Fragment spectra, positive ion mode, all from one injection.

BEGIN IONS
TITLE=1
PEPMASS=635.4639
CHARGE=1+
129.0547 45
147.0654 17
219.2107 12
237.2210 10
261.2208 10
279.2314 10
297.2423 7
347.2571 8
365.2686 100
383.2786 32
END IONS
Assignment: Ranked ion formulas (unconfirmed): C41H63O5+ (95% of fragment height); C36H63N2O7+ (97% of fragment height). RT = 398 s

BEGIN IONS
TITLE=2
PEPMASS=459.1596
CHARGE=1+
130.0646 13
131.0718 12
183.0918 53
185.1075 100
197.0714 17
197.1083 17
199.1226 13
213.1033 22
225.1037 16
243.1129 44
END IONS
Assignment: Small ions: 130.0646 C9H8N+. Ranked ion formulas (unconfirmed): C19H27N2O11+ (88% of fragment height). RT = 395 s

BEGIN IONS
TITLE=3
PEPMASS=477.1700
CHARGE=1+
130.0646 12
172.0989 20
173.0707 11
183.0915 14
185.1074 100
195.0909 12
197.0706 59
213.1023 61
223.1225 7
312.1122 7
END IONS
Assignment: Small ions: 130.0646 C9H8N+. Ranked ion formulas (unconfirmed): C19H29N2O12+ (94% of fragment height). RT = 393 s

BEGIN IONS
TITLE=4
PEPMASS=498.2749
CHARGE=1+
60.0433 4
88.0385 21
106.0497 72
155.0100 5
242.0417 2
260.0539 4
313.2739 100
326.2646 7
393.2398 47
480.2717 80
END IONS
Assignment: Small ions: 106.0497 C3H8NO3+, 88.0385 C3H6NO2+. RT = 404 s

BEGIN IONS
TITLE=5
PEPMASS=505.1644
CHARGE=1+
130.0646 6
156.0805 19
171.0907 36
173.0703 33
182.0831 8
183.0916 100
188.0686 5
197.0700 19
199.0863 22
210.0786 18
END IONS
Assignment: Small ions: 156.0805 C11H10N+, 130.0646 C9H8N+. Ranked ion formulas (unconfirmed): C20H29N2O13+ (94% of fragment height). RT = 393 s

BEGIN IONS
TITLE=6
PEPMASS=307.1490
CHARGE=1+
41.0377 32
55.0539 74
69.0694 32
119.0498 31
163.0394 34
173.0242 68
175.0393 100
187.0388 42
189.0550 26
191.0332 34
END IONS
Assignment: Tentative composition C15H24NaO5+. This spectrum alone may not be enough to confirm it. RT = 405 s.
Peaks: m/z 41.0377 C3H5+; m/z 55.0539 C4H7+; m/z 69.0694 C5H9+; m/z 119.0498 C8H7O+; m/z 163.0394 C9H7O3+

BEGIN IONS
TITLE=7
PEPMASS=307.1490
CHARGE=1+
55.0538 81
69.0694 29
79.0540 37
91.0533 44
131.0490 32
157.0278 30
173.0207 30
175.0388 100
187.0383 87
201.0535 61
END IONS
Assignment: Small ions: 79.0540 C6H7+, 69.0694 C5H9+, 55.0538 C4H7+. RT = 401 s

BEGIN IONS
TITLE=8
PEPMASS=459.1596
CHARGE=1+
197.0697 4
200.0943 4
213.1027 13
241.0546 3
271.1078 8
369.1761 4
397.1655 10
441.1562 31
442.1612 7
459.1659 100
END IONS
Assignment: Reads as metal adduct ion. RT = 395 s

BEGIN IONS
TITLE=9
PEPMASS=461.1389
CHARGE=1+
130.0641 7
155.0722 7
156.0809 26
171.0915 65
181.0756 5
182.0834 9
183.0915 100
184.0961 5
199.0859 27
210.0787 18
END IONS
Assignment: Small ions: 156.0809 C11H10N+. Ranked ion formulas (unconfirmed): C18H25N2O12+ (100% of fragment height). RT = 401 s

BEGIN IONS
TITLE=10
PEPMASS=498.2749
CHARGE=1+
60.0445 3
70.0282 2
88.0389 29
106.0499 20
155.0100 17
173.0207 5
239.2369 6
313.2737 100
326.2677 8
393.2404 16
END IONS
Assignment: Small ions: 106.0499 C3H8NO3+, 88.0389 C3H6NO2+. RT = 403 s

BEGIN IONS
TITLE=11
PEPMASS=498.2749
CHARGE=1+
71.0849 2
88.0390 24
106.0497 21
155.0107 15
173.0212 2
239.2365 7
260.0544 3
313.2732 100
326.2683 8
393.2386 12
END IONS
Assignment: Small ions: 106.0497 C3H8NO3+, 88.0390 C3H6NO2+. RT = 404 s

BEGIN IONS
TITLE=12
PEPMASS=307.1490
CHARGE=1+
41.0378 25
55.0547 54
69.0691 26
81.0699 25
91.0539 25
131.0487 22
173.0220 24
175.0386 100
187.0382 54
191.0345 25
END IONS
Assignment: Small ions: 91.0539 C7H7+, 81.0699 C6H9+, 69.0691 C5H9+, 55.0547 C4H7+, 41.0378 C3H5+. Often a marker: 91.0539 (benzyl or tropylium); isomers are possible. RT = 395 s

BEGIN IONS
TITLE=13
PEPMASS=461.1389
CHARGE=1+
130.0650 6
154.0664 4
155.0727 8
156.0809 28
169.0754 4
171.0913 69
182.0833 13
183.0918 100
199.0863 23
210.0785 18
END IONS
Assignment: Small ions: 171.0913 C11H11N2+, 156.0809 C11H10N+, 130.0650 C9H8N+. Ranked ion formulas (unconfirmed): C18H25N2O12+ (94% of fragment height). RT = 400 s

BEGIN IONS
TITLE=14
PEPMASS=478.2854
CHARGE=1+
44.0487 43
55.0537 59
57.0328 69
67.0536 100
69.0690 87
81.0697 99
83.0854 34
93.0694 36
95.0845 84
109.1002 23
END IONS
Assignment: Small ions: 93.0694 C7H9+, 83.0854 C6H11+, 81.0697 C6H9+, 69.0690 C5H9+, 67.0536 C5H7+, 57.0328 C3H5O+, 55.0537 C4H7+, 44.0487 C2H6N+. RT = 402 s

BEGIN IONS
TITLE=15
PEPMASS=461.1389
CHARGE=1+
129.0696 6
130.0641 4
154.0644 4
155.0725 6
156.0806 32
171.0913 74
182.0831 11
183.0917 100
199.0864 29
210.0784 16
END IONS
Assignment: Small ions: 171.0913 C11H11N2+, 156.0806 C11H10N+, 129.0696 C10H9+. Ranked ion formulas (unconfirmed): C18H25N2O12+ (98% of fragment height). RT = 399 s

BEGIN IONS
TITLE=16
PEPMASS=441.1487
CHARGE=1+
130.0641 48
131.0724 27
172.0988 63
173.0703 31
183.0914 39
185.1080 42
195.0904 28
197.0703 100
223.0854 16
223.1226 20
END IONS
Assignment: No annotation. RT = 394 s

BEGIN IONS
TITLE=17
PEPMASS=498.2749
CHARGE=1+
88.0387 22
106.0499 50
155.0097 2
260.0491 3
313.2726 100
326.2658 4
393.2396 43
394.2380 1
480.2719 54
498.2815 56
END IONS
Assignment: Small ions: 106.0499 C3H8NO3+, 88.0387 C3H6NO2+. RT = 403 s

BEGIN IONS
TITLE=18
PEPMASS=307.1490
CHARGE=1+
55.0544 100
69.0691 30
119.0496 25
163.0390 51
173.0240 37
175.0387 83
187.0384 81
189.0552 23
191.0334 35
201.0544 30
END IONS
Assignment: Small ions: 69.0691 C5H9+, 55.0544 C4H7+. RT = 397 s

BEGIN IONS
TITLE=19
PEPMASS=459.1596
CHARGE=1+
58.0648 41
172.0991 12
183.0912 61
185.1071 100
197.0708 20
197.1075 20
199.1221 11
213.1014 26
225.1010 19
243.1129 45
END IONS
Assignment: Small ions: 58.0648 C3H8N+. Ranked ion formulas (unconfirmed): C19H27N2O11+ (97% of fragment height). RT = 393 s

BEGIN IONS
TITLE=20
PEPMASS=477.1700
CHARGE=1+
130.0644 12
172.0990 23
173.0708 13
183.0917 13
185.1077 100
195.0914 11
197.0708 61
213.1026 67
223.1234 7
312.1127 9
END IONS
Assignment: Small ions: 130.0644 C9H8N+. Ranked ion formulas (unconfirmed): C19H29N2O12+ (96% of fragment height). RT = 395 s

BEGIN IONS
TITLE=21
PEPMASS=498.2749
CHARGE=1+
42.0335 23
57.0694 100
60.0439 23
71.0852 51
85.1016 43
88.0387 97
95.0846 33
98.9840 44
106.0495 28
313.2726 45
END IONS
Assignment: Small ions: 106.0495 C3H8NO3+, 95.0846 C7H11+, 88.0387 C3H6NO2+, 85.1016 C6H13+, 71.0852 C5H11+, 60.0439 C2H6NO+, 57.0694 C4H9+, 42.0335 C2H4N+. RT = 404 s

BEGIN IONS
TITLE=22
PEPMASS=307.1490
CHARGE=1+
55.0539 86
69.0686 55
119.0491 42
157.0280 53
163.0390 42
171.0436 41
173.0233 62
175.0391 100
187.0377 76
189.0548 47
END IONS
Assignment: Small ions: 55.0539 C4H7+. RT = 399 s

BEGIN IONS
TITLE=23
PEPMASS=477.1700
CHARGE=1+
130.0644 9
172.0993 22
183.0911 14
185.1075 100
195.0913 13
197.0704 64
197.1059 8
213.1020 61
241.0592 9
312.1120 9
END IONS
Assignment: Small ions: 130.0644 C9H8N+. Ranked ion formulas (unconfirmed): C19H29N2O12+ (94% of fragment height). RT = 396 s

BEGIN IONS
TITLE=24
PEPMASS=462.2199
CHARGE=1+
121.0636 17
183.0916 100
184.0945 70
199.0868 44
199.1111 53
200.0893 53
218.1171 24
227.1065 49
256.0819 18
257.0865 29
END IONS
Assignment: Not annotated. RT = 403 s

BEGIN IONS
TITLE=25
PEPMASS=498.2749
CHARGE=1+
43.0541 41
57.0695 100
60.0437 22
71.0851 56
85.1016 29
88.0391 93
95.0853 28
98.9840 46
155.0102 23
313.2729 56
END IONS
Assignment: Small ions: 95.0853 C7H11+, 88.0391 C3H6NO2+, 85.1016 C6H13+, 71.0851 C5H11+, 60.0437 C2H6NO+, 57.0695 C4H9+, 43.0541 C3H7+. RT = 403 s

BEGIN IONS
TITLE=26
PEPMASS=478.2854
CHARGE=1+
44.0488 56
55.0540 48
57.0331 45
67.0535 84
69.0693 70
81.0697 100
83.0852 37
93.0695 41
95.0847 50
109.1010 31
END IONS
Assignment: Small ions: 109.1010 C8H13+, 95.0847 C7H11+, 93.0695 C7H9+, 83.0852 C6H11+, 81.0697 C6H9+, 69.0693 C5H9+, 67.0535 C5H7+, 57.0331 C3H5O+, 55.0540 C4H7+, 44.0488 C2H6N+. RT = 405 s

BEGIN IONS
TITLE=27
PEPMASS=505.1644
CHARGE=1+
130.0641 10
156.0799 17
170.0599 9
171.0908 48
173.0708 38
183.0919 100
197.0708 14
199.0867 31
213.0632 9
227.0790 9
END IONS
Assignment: Small ions: 171.0908 C11H11N2+, 156.0799 C11H10N+. RT = 396 s

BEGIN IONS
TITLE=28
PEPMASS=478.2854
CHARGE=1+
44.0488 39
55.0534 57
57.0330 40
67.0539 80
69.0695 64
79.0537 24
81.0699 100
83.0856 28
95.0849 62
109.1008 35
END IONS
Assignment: Small ions: 109.1008 C8H13+, 95.0849 C7H11+, 83.0856 C6H11+, 81.0699 C6H9+, 79.0537 C6H7+, 69.0695 C5H9+, 67.0539 C5H7+, 57.0330 C3H5O+, 55.0534 C4H7+, 44.0488 C2H6N+. RT = 403 s

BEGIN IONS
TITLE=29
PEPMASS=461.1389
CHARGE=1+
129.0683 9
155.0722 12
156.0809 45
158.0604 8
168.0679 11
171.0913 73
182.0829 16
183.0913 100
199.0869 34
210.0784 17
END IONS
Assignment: Small ions: 171.0913 C11H11N2+, 156.0809 C11H10N+. RT = 404 s

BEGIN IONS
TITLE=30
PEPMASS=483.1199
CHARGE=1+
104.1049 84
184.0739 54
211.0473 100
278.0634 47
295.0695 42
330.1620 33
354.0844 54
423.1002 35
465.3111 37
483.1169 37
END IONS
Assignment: Losses from the precursor: C2H4O2 to 423.1002. RT = 402 s

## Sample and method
Sample origin: Penicillium atrosanguineum
Mass spectrometer: 6545 Q-TOF LC/MS
Preparation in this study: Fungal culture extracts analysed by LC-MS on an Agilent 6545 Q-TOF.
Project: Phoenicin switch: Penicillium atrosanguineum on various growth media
